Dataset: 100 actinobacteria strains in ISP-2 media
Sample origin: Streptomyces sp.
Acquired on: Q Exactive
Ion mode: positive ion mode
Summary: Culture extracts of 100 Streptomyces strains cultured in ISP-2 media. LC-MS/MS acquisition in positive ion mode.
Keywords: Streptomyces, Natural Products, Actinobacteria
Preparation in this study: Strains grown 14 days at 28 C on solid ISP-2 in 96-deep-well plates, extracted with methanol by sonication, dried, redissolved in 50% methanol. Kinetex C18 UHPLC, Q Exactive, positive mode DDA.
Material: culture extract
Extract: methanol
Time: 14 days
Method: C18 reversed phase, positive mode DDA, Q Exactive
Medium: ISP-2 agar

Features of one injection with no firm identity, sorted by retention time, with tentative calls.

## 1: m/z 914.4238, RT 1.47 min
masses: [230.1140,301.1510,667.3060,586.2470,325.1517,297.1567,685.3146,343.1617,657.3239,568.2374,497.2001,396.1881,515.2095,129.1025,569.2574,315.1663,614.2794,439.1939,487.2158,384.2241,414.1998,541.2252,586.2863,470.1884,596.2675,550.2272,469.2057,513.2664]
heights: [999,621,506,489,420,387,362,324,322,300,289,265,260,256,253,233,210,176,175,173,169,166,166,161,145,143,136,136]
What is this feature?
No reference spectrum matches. Formula: undetermined. Fragments with one fitting formula: 129.1025 C6H13N2O+.

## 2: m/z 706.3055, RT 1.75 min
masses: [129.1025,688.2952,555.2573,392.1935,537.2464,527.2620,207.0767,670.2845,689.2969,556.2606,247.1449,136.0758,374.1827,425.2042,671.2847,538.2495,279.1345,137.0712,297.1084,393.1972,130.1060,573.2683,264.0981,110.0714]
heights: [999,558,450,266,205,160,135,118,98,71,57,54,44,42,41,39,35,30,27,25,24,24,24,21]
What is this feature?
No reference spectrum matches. Formula: undetermined. Losses from the precursor: H2O to 688.2952, 2 H2O to 670.2845. Fragments with one fitting formula: 136.0758 C8H10NO+, 129.1025 C6H13N2O+.

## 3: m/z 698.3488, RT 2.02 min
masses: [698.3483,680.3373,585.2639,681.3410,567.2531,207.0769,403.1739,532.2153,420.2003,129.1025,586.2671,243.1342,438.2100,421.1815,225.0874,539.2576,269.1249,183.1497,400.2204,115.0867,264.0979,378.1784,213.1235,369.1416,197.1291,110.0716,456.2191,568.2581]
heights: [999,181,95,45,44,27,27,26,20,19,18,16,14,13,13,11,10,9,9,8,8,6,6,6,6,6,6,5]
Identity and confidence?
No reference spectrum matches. Candidate ion formulas, none certain: C35H46F2N7O6+ 0.42; C38H45FN7O5+ 0.42; C33H52N3O13+ 0.16. Losses from the precursor: H2O to 680.3373. Fragments with one fitting formula: 129.1025 C6H13N2O+.

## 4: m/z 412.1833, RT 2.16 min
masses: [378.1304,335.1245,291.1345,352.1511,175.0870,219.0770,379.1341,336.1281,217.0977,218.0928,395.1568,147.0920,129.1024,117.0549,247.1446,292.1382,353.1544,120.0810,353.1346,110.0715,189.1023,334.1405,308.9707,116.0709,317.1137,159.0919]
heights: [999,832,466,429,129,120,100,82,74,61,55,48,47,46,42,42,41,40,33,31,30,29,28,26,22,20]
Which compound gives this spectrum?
Ion formula probably C17H26N5O7+. This ion alone may not settle the call.
Peak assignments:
117.0549 C5H9O3+
129.1024 C6H13N2O+
147.0920 C9H11N2+
175.0870 C10H11N2O+
217.0977 C12H13N2O2+
218.0928 C11H12N3O2+
219.0770 C11H11N2O3+
247.1446 C14H19N2O2+
291.1345 C15H19N2O4+
335.1245 C16H19N2O6+ (loss of CH7N3O)
352.1511 C16H22N3O6+ (loss of CH4N2O)
395.1568 C17H23N4O7+ (loss of NH3)

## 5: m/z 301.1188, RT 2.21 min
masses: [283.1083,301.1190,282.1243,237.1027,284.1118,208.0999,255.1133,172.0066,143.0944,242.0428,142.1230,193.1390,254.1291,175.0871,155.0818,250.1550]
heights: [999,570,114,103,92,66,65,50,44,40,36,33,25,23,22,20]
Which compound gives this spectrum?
Ion formula probably C16H17N2O4+.
Peak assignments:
237.1027 C15H13N2O+ (loss of CH2O2 + H2O)
255.1133 C15H15N2O2+ (loss of CH2O2)
283.1083 C16H15N2O3+ (loss of H2O)
301.1190 C16H17N2O4+ precursor

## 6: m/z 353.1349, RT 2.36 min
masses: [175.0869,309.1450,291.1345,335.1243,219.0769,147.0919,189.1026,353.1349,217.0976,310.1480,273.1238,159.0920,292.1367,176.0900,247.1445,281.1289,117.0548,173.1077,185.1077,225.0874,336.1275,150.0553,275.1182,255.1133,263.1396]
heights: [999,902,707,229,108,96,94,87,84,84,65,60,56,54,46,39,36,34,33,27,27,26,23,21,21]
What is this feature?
[M+H]+ of C16H20N2O7, probably Cc1cc2nc(C(=O)O)c(=O)n(CC(O)C(O)C(O)CO)c2cc1C. Likely class: Diazanaphthalenes.
Peak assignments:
147.0919 C9H11N2+
159.0920 C10H11N2+
175.0869 C10H11N2O+
189.1026 C11H13N2O+
217.0976 C12H13N2O2+
219.0769 C11H11N2O3+ from *n1c(=O)c(C(=O)O)nc2cc(C)c(C)cc21
247.1445 C14H19N2O2+
273.1238 C15H17N2O3+ (loss of CH4O4)
291.1345 C15H19N2O4+ (loss of CH2O3)
309.1450 C15H21N2O5+ (loss of CO2)
335.1243 C16H19N2O6+ (loss of H2O)
353.1349 C16H21N2O7+ precursor
Possible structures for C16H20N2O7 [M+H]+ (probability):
Cc1cc2nc(C(=O)O)c(=O)n(CC(O)C(O)C(O)CO)c2cc1C: 0.70
other: 0.30

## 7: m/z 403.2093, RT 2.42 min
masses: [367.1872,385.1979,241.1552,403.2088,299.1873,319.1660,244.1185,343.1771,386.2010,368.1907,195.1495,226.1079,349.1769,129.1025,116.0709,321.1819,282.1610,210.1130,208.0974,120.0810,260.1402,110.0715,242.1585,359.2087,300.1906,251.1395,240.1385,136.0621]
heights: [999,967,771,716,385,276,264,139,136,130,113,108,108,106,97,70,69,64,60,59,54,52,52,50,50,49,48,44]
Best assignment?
Ion C18H31N2O8+, likely [M+H]+ of C18H30N2O8; structure open. Likely class: Carboxylic acids and derivatives.
Peak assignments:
116.0709 C5H10NO2+
120.0810 C8H10N+
129.1025 C6H13N2O+
195.1495 C11H19N2O+
208.0974 C11H14NO3+
210.1130 C11H16NO3+
226.1079 C11H16NO4+
240.1385 C16H18NO+
241.1552 C12H21N2O3+
244.1185 C11H18NO5+
251.1395 C13H19N2O3+
319.1660 C17H23N2O4+ (loss of CH8O4)
321.1819 C17H25N2O4+ (loss of CH6O4)
343.1771 C17H27O7+ (loss of CH4N2O)
349.1769 C18H25N2O5+ (loss of 3 H2O)
367.1872 C18H27N2O6+ (loss of 2 H2O)
385.1979 C18H29N2O7+ (loss of H2O)
403.2088 C18H31N2O8+ precursor

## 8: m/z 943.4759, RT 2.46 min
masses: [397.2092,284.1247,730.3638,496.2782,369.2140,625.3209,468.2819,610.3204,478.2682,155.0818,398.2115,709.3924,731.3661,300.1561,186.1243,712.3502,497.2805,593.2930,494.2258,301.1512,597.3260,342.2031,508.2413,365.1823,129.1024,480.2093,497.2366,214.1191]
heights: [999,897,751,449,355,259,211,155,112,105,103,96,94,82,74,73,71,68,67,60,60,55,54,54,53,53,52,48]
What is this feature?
Ion formula probably C40H67N10O16+.
Peak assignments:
129.1024 C6H13N2O+
155.0818 C7H11N2O2+
186.1243 C8H16N3O2+
214.1191 C9H16N3O3+

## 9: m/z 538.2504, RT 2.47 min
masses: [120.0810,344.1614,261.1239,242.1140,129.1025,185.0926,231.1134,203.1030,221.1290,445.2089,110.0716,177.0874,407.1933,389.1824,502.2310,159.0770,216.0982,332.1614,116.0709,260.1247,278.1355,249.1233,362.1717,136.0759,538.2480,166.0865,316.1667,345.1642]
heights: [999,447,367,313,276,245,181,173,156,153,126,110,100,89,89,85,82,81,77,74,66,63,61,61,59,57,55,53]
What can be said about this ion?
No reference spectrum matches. Candidate ion formulas, none certain: C24H36N5O9+ 0.22. Fragments with one fitting formula: 136.0759 C8H10NO+, 129.1025 C6H13N2O+, 120.0810 C8H10N+, 116.0709 C5H10NO2+.

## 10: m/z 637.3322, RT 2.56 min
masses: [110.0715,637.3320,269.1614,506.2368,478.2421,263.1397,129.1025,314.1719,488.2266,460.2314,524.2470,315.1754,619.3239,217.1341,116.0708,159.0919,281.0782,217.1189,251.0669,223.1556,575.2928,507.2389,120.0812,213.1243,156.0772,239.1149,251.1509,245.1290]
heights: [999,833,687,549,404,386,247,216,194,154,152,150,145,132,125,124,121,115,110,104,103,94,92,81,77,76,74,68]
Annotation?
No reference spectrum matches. Formula: undetermined. Losses from the precursor: H2O to 619.3239. Fragments with one fitting formula: 159.0919 C10H11N2+, 129.1025 C6H13N2O+, 120.0812 C8H10N+, 116.0708 C5H10NO2+.

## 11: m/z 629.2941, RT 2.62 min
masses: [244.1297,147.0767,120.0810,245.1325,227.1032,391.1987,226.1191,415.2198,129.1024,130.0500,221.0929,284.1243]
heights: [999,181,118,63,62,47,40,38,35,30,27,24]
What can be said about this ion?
Ion formula probably C30H41N6O9+. This ion alone may not settle the call.
Peak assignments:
120.0810 C8H10N+
147.0767 C5H11N2O3+
226.1191 C10H16N3O3+
244.1297 C10H18N3O4+
391.1987 C19H27N4O5+

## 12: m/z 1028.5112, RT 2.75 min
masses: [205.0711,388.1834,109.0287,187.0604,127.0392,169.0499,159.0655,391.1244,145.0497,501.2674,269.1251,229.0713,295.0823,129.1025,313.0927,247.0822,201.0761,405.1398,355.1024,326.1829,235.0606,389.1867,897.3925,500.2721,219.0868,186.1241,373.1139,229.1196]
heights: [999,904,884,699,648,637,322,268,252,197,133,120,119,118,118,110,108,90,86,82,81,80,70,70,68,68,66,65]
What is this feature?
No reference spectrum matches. Formula: undetermined. Fragments with one fitting formula: 129.1025 C6H13N2O+, 127.0392 C6H7O3+, 109.0287 C6H5O2+.

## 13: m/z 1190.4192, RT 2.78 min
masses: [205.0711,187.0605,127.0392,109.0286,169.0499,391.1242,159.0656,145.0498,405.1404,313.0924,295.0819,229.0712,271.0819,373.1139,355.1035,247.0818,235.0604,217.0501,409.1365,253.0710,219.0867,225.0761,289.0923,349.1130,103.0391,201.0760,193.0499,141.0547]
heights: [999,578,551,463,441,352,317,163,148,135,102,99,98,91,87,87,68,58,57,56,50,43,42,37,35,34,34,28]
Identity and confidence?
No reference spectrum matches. Formula: undetermined. Fragments with one fitting formula: 127.0392 C6H7O3+, 109.0286 C6H5O2+.

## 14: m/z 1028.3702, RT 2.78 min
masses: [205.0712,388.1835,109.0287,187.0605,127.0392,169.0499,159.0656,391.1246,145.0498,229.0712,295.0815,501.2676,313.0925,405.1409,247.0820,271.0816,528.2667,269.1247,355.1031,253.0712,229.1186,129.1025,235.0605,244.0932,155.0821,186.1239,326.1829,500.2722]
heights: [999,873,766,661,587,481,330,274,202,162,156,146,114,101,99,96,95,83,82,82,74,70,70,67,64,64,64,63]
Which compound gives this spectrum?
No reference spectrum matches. Formula: undetermined. Fragments with one fitting formula: 129.1025 C6H13N2O+, 127.0392 C6H7O3+, 109.0287 C6H5O2+.

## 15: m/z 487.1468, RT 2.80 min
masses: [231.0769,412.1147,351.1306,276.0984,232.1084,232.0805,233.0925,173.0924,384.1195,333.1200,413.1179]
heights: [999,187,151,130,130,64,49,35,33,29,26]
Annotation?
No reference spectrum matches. Candidate ion formulas, none certain: C25H24N2NaO7+ 0.11. Losses from the precursor: C2H5NO2 to 412.1147.

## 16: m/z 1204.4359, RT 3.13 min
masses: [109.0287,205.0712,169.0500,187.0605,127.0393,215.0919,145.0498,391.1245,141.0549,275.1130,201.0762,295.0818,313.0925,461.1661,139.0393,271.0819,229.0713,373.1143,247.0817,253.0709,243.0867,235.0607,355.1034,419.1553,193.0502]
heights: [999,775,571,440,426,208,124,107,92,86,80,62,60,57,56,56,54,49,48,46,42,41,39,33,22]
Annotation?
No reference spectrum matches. Formula: undetermined. Fragments with one fitting formula: 141.0549 C7H9O3+, 139.0393 C7H7O3+, 127.0393 C6H7O3+, 109.0287 C6H5O2+.

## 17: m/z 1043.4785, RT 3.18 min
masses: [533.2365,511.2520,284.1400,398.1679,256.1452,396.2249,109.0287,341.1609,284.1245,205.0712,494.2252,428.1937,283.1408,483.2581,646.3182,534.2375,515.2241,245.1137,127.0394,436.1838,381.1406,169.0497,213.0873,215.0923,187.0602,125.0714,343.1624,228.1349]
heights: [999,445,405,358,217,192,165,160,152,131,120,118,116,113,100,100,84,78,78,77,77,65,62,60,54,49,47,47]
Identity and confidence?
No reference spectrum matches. Formula: undetermined. Fragments with one fitting formula: 127.0394 C6H7O3+, 109.0287 C6H5O2+.

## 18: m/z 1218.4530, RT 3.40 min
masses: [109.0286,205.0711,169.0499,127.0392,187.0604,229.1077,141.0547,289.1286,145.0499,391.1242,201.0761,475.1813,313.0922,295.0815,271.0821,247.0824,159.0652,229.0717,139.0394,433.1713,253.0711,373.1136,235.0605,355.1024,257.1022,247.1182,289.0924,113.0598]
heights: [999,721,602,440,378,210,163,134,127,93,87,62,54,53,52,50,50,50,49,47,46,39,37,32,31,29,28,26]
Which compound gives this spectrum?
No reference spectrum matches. Formula: undetermined. Fragments with one fitting formula: 141.0547 C7H9O3+, 127.0392 C6H7O3+, 109.0286 C6H5O2+.

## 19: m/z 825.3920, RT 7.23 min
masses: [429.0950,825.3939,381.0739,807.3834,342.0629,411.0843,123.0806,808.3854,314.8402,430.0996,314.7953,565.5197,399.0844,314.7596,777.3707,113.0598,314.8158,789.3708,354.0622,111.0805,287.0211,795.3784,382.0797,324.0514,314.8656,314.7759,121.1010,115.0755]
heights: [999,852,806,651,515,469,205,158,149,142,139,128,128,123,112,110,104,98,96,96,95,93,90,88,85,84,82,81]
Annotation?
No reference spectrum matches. Formula: undetermined. Losses from the precursor: H2O to 807.3834. Fragments with one fitting formula: 123.0806 C8H11O+, 121.1010 C9H13+, 115.0755 C6H11O2+, 113.0598 C6H9O2+, 111.0805 C7H11O+.

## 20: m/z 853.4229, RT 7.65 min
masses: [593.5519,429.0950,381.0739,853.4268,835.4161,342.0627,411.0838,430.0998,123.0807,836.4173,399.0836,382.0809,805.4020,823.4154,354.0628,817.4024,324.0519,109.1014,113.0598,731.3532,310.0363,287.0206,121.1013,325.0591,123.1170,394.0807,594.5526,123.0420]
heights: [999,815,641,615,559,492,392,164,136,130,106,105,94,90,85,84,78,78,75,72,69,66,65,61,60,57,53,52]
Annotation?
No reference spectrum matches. Formula: undetermined. Fragments with one fitting formula: 123.1170 C9H15+, 123.0807 C8H11O+, 121.1013 C9H13+, 113.0598 C6H9O2+, 109.1014 C8H13+.
